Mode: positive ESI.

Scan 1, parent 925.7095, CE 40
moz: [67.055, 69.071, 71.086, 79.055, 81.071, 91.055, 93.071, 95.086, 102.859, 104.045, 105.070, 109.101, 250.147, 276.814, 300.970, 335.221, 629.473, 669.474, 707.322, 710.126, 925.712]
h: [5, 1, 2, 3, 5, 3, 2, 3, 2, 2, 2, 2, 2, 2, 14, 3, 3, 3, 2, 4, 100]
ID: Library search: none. Formula: undetermined. Small ions: 109.101 C8H13+, 105.070 C8H9+, 95.086 C7H11+, 93.071 C7H9+, 91.055 C7H7+, 81.071 C6H9+, 79.055 C6H7+, 71.086 C5H11+, 69.071 C5H9+, 67.055 C5H7+. Observed at 11.2 min.

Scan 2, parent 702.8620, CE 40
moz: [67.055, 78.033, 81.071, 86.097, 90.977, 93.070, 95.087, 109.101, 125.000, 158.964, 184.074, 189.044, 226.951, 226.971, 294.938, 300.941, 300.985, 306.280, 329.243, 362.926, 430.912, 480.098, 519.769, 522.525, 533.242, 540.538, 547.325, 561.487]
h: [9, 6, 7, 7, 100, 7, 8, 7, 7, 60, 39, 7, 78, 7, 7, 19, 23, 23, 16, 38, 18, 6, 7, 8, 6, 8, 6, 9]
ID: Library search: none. Formula: undetermined. Small ions: 109.101 C8H13+, 95.087 C7H11+, 93.070 C7H9+, 86.097 C5H12N+, 81.071 C6H9+, 67.055 C5H7+. The spectrum may be mixed. Observed at 11.2 min.

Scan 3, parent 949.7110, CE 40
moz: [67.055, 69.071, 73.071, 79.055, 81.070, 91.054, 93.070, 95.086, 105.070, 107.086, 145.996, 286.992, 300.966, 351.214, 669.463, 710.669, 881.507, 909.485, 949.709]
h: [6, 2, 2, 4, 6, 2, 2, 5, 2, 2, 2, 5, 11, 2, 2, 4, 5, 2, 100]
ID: Tentative composition C57H98NaO9+. Estimated probability 0.71. Observed at 11.2 min.
Peak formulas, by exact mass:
- 67.055 = C5H7+
- 69.071 = C5H9+
- 79.055 = C6H7+
- 81.070 = C6H9+
- 91.054 = C7H7+
- 93.070 = C7H9+
- 95.086 = C7H11+
- 105.070 = C8H9+
- 107.086 = C8H11+
- 351.214 = C18H32NaO5+
- 949.709 = C57H98NaO9+ (precursor)

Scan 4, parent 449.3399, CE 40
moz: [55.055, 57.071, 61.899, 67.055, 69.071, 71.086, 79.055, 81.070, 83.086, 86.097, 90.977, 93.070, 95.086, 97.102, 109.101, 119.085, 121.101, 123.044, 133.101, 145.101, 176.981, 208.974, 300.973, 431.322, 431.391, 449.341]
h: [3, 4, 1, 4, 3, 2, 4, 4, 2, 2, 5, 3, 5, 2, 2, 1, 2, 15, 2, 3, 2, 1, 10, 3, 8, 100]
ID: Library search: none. Formula: undetermined. Small ions: 145.101 C11H13+, 133.101 C10H13+, 123.044 C7H7O2+, 121.101 C9H13+, 119.085 C9H11+, 109.101 C8H13+, 97.102 C7H13+, 95.086 C7H11+, 93.070 C7H9+, 86.097 C5H12N+, 83.086 C6H11+, 81.070 C6H9+, 79.055 C6H7+, 71.086 C5H11+, 69.071 C5H9+, 67.055 C5H7+, 57.071 C4H9+, 55.055 C4H7+. Observed at 11.2 min.

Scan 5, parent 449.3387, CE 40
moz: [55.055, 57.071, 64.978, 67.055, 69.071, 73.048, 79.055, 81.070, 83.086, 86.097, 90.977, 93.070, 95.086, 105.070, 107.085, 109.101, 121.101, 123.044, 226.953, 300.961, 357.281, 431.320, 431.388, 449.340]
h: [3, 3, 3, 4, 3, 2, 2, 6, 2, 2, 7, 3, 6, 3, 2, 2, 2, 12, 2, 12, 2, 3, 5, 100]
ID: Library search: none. Formula: undetermined. Small ions: 123.044 C7H7O2+, 121.101 C9H13+, 109.101 C8H13+, 107.085 C8H11+, 105.070 C8H9+, 95.086 C7H11+, 93.070 C7H9+, 86.097 C5H12N+, 83.086 C6H11+, 81.070 C6H9+, 79.055 C6H7+, 69.071 C5H9+, 67.055 C5H7+, 57.071 C4H9+, 55.055 C4H7+. Observed at 11.2 min.

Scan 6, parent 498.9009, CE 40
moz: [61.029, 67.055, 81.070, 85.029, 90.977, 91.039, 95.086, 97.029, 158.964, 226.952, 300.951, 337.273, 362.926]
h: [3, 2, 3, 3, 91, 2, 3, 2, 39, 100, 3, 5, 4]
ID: Probably not a sample metabolite as such: salt cluster ion, C7H3O10F6Na6+. Estimated probability 0.96. Observed at 11.2 min.

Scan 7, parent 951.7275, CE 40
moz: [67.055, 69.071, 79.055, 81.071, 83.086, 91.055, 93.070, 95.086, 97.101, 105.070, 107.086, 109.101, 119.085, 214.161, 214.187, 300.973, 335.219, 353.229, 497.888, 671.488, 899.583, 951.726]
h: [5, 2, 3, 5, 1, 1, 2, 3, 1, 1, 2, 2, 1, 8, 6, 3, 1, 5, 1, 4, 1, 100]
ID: Tentative composition C57H100NaO9+. Estimated probability 0.87. Observed at 11.2 min.
Peak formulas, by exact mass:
- 67.055 = C5H7+
- 69.071 = C5H9+
- 79.055 = C6H7+
- 81.071 = C6H9+
- 83.086 = C6H11+
- 91.055 = C7H7+
- 93.070 = C7H9+
- 95.086 = C7H11+
- 97.101 = C7H13+
- 105.070 = C8H9+
- 107.086 = C8H11+
- 109.101 = C8H13+
- 119.085 = C9H11+
- 335.219 = C18H32NaO4+
- 353.229 = C27H29+
- 951.726 = C57H100NaO9+ (precursor)

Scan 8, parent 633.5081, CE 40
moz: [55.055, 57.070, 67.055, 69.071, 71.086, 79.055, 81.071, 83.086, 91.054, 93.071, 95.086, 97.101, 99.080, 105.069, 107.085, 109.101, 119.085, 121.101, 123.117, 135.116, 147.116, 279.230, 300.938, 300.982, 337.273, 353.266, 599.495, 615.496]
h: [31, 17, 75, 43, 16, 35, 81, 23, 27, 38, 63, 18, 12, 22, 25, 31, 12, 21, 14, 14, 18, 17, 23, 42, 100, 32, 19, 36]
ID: Tentative composition C39H69O6+. Observed at 11.2 min.
Peak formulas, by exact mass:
- 55.055 = C4H7+
- 57.070 = C4H9+
- 67.055 = C5H7+
- 69.071 = C5H9+
- 71.086 = C5H11+
- 79.055 = C6H7+
- 81.071 = C6H9+
- 83.086 = C6H11+
- 91.054 = C7H7+
- 93.071 = C7H9+
- 95.086 = C7H11+
- 97.101 = C7H13+
- 99.080 = C6H11O+
- 105.069 = C8H9+
- 107.085 = C8H11+
- 109.101 = C8H13+
- 119.085 = C9H11+
- 121.101 = C9H13+
- 123.117 = C9H15+
- 147.116 = C11H15+
- 337.273 = C21H37O3+

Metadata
Sample origin: Triticum aestivum
MS platform: Thermo Q Exactive HF-X Orbitrap
Sample: method: positive polarity, C18; extract: 80% methanol; strain: Zhengmai 7698; material: grain; sample source: wheat grains; chromatography: Reversed phase; Thermo Hypersil GOLD C18 (100 x 2.1mm, 1.9um)
Project: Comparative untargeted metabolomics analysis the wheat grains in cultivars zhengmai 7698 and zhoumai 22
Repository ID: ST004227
